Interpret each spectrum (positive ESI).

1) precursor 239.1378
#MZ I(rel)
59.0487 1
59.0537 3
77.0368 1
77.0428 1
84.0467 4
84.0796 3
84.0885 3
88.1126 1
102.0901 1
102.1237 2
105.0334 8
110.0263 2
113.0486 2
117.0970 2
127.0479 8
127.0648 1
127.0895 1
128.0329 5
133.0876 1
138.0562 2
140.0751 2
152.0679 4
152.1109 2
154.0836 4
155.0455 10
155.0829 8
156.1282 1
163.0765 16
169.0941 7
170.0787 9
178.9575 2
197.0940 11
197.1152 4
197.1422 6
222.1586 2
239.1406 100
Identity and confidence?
By mass alone: 88.1126 C5H14N+, 84.0796 C5H10N+. Retention 201 s.

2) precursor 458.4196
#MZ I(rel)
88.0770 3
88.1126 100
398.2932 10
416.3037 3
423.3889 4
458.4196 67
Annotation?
By mass alone: 88.1126 C5H14N+. Formula candidates: C27H56NO4+ (54% of fragment height). Retention 201 s.

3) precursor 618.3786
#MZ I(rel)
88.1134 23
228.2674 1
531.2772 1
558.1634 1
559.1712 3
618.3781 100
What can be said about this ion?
By mass alone: 88.1134 C5H14N+. Formula candidates: C38H52NO6+ (74% of fragment height). Retention 211 s.

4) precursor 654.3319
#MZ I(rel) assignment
525.1835 3
581.2429 13 C29H43O8P2+ (C4H11N lost)
637.3079 100 C33H51O8P2+ (NH3 lost)
654.3325 34 C33H54NO8P2+ precursor
What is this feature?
[M+NH4]+ of C33H50O8P2; best candidate, uncertain: CC(C)(C)c1ccc(OP2(=O)OCC3(CO2)COP(=O)(Oc2ccc(C(C)(C)C)cc2C(C)(C)C)OC3)c(C(C)(C)C)c1. This scan alone may not settle the call. Retention 205 s.
Chance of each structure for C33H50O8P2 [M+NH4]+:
  CC(C)(C)c1ccc(OP2(=O)OCC3(CO2)COP(=O)(Oc2ccc(C(C)(C)C)cc2C(C)(C)C)OC3)c(C(C)(C)C)c1 58%
  something else 42%

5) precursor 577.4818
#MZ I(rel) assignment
135.1147 2
265.2145 2
277.2127 4
279.2276 4
291.2414 2
293.2398 1
297.2370 2
305.2540 2
321.2757 2
325.2792 1
393.3180 2
403.3531 2
405.3770 11
417.3435 2
417.3738 1
419.3847 9
435.3565 4
447.3467 2
449.3638 10 C28H49O4+ (C8H16O lost)
463.3668 2
463.3802 1
477.4018 4
500.2045 1
517.3024 2
517.3666 2
518.3260 2
523.4382 3 C32H59O5+ (C4H6 lost)
523.4729 2
541.4686 8
559.4709 59 C36H63O4+ (H2O lost)
559.5268 3
577.4796 100 C36H65O5+ precursor
Annotation?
C36H65O5+; most likely C36H64O5 as [M+H]+. No structure assigned. Retention 191 s.

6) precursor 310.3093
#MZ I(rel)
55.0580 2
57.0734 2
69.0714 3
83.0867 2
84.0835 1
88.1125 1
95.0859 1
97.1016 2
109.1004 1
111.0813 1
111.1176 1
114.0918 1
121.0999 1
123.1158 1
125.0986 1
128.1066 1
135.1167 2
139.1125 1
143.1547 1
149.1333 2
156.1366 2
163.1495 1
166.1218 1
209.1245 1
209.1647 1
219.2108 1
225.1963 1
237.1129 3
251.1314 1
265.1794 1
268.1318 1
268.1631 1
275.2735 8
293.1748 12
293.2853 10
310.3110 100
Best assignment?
Composition C20H40NO+; not identified further. Retention 213 s.

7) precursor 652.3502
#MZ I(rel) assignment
219.1715 2
467.1401 4 C22H29O7P2+ (C12H27N lost)
523.2047 12 C26H37O7P2+ (C8H19N lost)
579.2636 21 C30H45O7P2+ (C4H11N lost)
635.3244 100 C34H53O7P2+ (NH3 lost)
652.3525 13 C34H56NO7P2+ precursor
What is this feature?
Tentative composition C34H56NO7P2+. Retention 220 s.

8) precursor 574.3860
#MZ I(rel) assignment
104.1074 2 C5H14NO+
146.9804 1
279.2266 1
369.3424 2
515.3095 32 C25H49NaO7P+ (C3H9N lost)
556.4290 1
557.4448 3
574.3807 100 C28H58NNaO7P+ precursor
Annotation?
C28H58NNaO7P+; most likely C28H58NO7P as [M+Na]+. No structure assigned. Retention 191 s.

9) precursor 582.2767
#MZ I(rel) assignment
215.1429 3
223.0517 7 C11H12O3P+
279.1170 4
335.1758 3
397.0526 2
453.1160 5
509.1847 27 C25H35O7P2+ (C4H11N lost)
565.2473 100 C29H43O7P2+ (NH3 lost)
582.2709 21 C29H46NO7P2+ precursor
Which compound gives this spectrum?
Tentative composition C29H46NO7P2+. Retention 205 s.

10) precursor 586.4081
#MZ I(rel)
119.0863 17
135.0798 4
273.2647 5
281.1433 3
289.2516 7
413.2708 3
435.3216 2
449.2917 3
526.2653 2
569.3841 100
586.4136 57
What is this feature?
Mass differences fit NH3 to 569.3841. By mass alone: 119.0863 C9H11+. Retention 205 s.

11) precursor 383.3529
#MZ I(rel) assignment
57.0733 3
59.0625 7
67.0567 13
81.0714 10
88.1126 9
95.0862 2
102.1278 5
109.1011 100 C8H13+
127.1113 18 C8H15O+
141.0680 2
143.0851 2
165.1010 3
208.1730 2
237.1183 3
239.2366 12 C16H31O+ (C8H16O2 lost)
254.1440 3
296.1926 5
323.2139 5
324.1878 4
325.2856 12
348.3168 3
365.3353 28
365.3565 4
What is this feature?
Tentative composition C24H47O3+. This scan alone may not settle the call. Retention 214 s.

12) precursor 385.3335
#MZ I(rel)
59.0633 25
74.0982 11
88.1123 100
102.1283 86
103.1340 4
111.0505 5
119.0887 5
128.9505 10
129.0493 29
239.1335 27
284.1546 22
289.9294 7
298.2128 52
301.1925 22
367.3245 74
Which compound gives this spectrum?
Mass differences fit H2O to 367.3245. By mass alone: 102.1283 C6H16N+, 88.1123 C5H14N+. Retention 196 s.

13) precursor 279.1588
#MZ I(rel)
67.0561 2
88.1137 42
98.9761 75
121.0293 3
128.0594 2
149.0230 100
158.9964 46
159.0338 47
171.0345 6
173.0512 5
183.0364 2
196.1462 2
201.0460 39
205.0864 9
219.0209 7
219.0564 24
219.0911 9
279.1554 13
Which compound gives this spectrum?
Tentative composition C16H23O4+. Possibly formed in the source. Much of the strong signal is not assigned to this ion. Retention 196 s.

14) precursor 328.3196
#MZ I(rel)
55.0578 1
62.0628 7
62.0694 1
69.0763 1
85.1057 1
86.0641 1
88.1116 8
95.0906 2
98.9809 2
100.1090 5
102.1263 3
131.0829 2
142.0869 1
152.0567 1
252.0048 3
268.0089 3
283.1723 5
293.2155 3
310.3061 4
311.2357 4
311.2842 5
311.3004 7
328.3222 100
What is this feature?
[M+H]+ of C20H41NO2; a weak lead is NAE 18:0, CCCCCCCCCCCCCCCCCC(=O)NCCO or something close to it. Retention 196 s.

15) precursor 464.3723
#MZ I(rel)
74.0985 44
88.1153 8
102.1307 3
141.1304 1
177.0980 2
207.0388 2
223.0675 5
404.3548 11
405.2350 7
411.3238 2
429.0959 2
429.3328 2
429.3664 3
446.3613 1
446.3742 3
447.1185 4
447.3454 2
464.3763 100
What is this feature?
Tentative composition C28H50NO4+. Retention 197 s.

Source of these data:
Organism: Homo sapiens
Material: plasma
Method: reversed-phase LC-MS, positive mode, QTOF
Clinical group: healthy control
Treatment: rest
Project: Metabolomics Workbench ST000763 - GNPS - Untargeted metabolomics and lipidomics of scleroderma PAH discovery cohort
